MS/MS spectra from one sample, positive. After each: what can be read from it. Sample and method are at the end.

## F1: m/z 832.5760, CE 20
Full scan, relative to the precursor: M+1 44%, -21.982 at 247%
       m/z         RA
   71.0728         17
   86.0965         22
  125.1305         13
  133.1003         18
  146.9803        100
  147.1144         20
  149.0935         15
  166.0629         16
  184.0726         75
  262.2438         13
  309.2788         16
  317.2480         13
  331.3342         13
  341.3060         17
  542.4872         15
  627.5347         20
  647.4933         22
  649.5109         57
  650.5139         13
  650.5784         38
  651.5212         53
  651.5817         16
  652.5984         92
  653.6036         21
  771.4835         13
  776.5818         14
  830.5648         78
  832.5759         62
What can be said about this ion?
Likely the lipid PC 38:4 (C46H84NO8P, [M+Na]+). Another ion of the same compound would help confirm this. Estimated probability 0.86. RT 16.9 min.
Annotated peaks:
- 832.5759 C46H84NNaO8P+ precursor
- 652.5984 C44H78NO2+ loss of C2H6NaO6P
- 647.4933 C34H73NaO7P+ loss of C12H11NO
- 627.5347 C44H69NO+•
- 542.4872 C34H65NNaO2+
- 341.3060 C24H39N+•
- 331.3342 C24H43+
- 149.0935 C8H14NaO+
- 146.9803 C2H5NaO4P+
- 133.1003 C10H13+
- 86.0965 C5H12N+

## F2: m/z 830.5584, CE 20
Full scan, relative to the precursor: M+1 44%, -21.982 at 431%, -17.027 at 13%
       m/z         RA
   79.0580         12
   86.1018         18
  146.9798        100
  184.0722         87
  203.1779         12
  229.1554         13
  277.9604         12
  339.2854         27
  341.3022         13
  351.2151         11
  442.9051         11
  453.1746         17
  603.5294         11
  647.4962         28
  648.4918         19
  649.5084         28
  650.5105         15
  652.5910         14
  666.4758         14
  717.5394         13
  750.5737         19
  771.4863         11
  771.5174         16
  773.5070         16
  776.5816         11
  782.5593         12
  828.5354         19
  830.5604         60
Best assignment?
Tentatively the lipid PC 38:5 (C46H82NO8P, [M+Na]+). The call may need more than this one scan. Estimated probability 0.59. RT 16.9 min.
Annotated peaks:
- 830.5604 C46H82NNaO8P+ precursor
- 771.4863 C43H73NaO8P+ loss of C3H9N
- 650.5105 C42H68NO4+ loss of C4H14NaO4P
- 351.2151 C20H31O5+
- 341.3022 C21H41O3+
- 339.2854 C19H40NaO3+
- 229.1554 C14H22NaO+
- 203.1779 C15H23+
- 146.9798 C2H5NaO4P+

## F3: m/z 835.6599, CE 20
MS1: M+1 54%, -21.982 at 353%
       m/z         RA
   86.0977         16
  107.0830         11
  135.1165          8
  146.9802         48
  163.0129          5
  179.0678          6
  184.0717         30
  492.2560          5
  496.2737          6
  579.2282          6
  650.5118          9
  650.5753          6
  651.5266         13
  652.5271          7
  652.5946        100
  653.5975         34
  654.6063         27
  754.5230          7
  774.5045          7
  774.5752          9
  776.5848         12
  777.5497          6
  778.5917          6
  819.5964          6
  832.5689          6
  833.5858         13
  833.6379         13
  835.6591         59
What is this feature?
Best ion formula, uncertain: C47H93N2NaO6P+. A better scan would help confirm this. Estimated probability 0.72. RT 17.0 min.
Annotated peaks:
- 835.6591 C47H93N2NaO6P+ precursor
- 776.5848 C44H84NNaO6P+ loss of C3H9N
- 652.5946 C42H79NNaO2+ loss of C5H14NO4P
- 146.9802 C2H5NaO4P+
- 135.1165 C10H15+

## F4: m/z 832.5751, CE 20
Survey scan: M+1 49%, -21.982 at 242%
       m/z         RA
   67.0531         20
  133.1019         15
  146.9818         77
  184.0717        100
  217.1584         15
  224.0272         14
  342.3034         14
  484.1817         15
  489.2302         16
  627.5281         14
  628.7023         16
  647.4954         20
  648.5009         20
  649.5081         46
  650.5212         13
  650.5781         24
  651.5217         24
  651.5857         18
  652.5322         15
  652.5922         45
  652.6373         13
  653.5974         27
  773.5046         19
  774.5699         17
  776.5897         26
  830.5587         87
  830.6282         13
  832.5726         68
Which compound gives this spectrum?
Composition C46H84NNaO8P+; not identified further. Another ion of the same compound would help confirm this. RT 16.9 min.

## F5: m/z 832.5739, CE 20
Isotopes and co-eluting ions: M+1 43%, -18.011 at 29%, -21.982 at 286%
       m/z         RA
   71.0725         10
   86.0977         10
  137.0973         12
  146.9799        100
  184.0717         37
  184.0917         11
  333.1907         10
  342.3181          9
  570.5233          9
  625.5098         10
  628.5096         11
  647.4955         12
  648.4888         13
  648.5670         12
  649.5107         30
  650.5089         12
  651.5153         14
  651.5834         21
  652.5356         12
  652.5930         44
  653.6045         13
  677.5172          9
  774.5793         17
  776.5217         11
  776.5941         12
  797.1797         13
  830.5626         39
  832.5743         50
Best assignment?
Likely the lipid PC 38:4 (C46H84NO8P, [M+Na]+). Another ion of the same compound would help confirm this. Estimated probability 0.88. RT 16.9 min.
Annotated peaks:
- 832.5743 C46H84NNaO8P+ precursor
- 653.6045 C41H81O5+ loss of C5H3NNaO3P
- 652.5356 C37H76NNaO4P+ loss of C9H8O4
- 651.5834 C39H80NaO5+ loss of C7H4NO3P
- 648.5670 C44H74NO2+ loss of C2H10NaO6P
- 648.4888 C33H72NNaO7P+ loss of C13H12O
- 146.9799 C2H5NaO4P+

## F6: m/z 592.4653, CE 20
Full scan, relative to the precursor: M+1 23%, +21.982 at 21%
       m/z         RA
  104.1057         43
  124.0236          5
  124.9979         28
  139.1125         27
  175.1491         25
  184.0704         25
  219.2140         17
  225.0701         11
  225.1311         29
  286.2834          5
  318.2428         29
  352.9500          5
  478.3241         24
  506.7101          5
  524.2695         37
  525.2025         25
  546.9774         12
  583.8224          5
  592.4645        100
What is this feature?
Best ion formula, uncertain: C32H67NO6P+. A better scan would help confirm this. RT 16.9 min.

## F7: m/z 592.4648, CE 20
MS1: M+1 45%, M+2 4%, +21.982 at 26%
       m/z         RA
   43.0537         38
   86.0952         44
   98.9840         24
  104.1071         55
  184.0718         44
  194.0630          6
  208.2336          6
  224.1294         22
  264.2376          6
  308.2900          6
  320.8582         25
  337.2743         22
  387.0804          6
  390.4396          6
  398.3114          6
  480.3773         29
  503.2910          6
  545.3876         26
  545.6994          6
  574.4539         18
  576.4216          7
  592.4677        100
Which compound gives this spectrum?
Best ion formula, uncertain: C32H67NO6P+. Estimated probability 0.89. RT 16.9 min.
Annotated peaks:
- 592.4677 C32H67NO6P+ precursor
- 574.4539 C32H65NO5P+ loss of H2O
- 480.3773 C25H55NO5P+ loss of C7H12O
- 184.0718 C5H15NO4P+
- 104.1071 C5H14NO+
- 98.9840 H4O4P+
- 86.0952 C5H12N+
- 43.0537 C3H7+

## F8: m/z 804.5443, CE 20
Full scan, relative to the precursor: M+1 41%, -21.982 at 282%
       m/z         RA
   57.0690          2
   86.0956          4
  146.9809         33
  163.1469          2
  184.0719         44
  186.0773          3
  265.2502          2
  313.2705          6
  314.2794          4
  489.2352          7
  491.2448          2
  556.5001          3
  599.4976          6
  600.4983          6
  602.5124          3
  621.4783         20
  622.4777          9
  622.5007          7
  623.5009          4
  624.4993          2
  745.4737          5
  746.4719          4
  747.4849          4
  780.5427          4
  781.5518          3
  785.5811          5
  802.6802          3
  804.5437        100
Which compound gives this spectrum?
Tentatively the lipid PC 38:7 (C46H78NO8P, [M+H]+). Estimated probability 0.62. RT 16.9 min.
Annotated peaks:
- 804.5437 C46H79NO8P+ precursor
- 746.4719 C42H69NO8P+ loss of C4H10
- 745.4737 C43H70O8P+ loss of C3H9N
- 599.4976 C39H67O4+
- 489.2352 C27H38O6P+
- 313.2705 C19H37O3+
- 265.2502 C18H33O+
- 184.0719 C5H15NO4P+
- 163.1469 C12H19+
- 86.0956 C5H12N+
- 57.0690 C4H9+

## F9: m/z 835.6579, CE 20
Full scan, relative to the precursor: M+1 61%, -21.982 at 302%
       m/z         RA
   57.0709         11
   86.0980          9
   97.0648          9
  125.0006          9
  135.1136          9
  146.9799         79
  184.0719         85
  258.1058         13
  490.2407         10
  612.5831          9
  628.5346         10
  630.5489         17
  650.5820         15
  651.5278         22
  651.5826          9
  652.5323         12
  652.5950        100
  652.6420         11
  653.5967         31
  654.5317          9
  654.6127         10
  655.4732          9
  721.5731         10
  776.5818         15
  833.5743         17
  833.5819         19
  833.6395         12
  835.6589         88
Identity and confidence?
Best ion formula, uncertain: C47H93N2NaO6P+. Estimated probability 0.57. RT 17.0 min.
Annotated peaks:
- 835.6589 C47H93N2NaO6P+ precursor
- 655.4732 C34H69N2NaO6P+ loss of C13H24
- 652.5950 C42H79NNaO2+ loss of C5H14NO4P
- 628.5346 C35H76NNaO4P+
- 97.0648 C6H9O+

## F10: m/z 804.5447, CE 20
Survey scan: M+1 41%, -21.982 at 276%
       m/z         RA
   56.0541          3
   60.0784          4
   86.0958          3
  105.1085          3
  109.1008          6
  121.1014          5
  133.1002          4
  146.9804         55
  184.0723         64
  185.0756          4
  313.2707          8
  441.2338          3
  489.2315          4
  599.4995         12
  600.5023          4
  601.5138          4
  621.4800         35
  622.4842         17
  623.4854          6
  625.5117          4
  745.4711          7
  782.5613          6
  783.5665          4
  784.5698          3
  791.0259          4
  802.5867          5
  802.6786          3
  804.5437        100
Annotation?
Tentatively the lipid PC 38:7 (C46H78NO8P, [M+H]+). Estimated probability 0.62. RT 16.9 min.
Annotated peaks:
- 804.5437 C46H79NO8P+ precursor
- 621.4800 C34H70O7P+ loss of C12H9NO
- 601.5138 C39H69O4+
- 599.4995 C39H67O4+
- 313.2707 C19H37O3+
- 184.0723 C5H15NO4P+
- 133.1002 C10H13+
- 109.1008 C8H13+
- 86.0958 C5H12N+

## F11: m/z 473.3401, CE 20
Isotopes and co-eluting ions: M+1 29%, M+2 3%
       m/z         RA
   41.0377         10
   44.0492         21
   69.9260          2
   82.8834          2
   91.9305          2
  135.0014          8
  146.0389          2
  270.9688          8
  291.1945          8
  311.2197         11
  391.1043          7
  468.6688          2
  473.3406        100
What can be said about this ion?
Low-mass fragments fit 44.0492 C2H6N+, 41.0377 C3H5+. RT 17.0 min.

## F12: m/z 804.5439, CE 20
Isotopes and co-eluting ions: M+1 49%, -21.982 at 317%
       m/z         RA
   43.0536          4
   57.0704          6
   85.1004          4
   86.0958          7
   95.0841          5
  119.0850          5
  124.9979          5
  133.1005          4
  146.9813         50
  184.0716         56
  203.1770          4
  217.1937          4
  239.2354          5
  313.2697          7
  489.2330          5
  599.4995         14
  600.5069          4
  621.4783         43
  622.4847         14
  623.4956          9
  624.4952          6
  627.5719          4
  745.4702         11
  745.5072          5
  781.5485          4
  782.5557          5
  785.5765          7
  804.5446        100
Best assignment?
Tentatively the lipid PC 38:7 (C46H78NO8P, [M+H]+). RT 16.9 min.

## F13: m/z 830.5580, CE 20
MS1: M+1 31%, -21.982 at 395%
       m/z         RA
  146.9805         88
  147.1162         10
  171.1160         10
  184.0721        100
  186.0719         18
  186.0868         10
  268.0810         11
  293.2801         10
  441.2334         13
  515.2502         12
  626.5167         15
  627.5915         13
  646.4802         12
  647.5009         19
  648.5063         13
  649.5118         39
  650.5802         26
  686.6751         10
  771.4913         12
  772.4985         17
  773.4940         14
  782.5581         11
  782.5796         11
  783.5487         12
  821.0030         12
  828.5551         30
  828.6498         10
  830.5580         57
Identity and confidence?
Precursor loses CH4S to 782.5581. Low-mass fragments fit 171.1160 C13H15+, 147.1162 C11H15+. RT 17.0 min.

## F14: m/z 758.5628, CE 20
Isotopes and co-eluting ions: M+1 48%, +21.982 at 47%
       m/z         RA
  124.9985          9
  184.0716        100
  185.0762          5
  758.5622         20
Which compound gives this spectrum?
Tentatively the lipid PC 34:2 (C42H80NO8P, [M+H]+). Estimated probability 0.54. RT 16.9 min.
Annotated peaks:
- 758.5622 C42H81NO8P+ precursor
- 184.0716 C5H15NO4P+
- 124.9985 C2H6O4P+

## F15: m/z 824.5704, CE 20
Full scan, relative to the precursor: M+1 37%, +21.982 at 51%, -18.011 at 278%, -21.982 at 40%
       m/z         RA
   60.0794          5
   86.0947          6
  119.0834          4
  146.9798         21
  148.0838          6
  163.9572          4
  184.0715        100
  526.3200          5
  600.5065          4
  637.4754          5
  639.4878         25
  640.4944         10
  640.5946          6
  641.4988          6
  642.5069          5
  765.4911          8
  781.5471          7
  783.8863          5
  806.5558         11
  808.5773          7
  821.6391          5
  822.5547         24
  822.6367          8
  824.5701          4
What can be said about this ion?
Best ion formula, uncertain: C44H84NNaO9P+. Class: Glycerophospholipids. Another ion of the same compound would help confirm this. Estimated probability 0.88. RT 16.9 min.
Annotated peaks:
- 824.5701 C44H84NNaO9P+ precursor
- 641.4988 C39H71NaO3P+ loss of C5H13NO6
- 640.5946 C41H79NNaO2+ loss of C3H5O7P
- 637.4754 C34H70O8P+ loss of C10H14NNaO
- 146.9798 C2H5NaO4P+
- 60.0794 C3H10N+

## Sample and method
Source: Homo sapiens
Mass spectrometer: Bruker TIMS tof MS
Extract: FASP residue (concentrate)
Material: urine
Sample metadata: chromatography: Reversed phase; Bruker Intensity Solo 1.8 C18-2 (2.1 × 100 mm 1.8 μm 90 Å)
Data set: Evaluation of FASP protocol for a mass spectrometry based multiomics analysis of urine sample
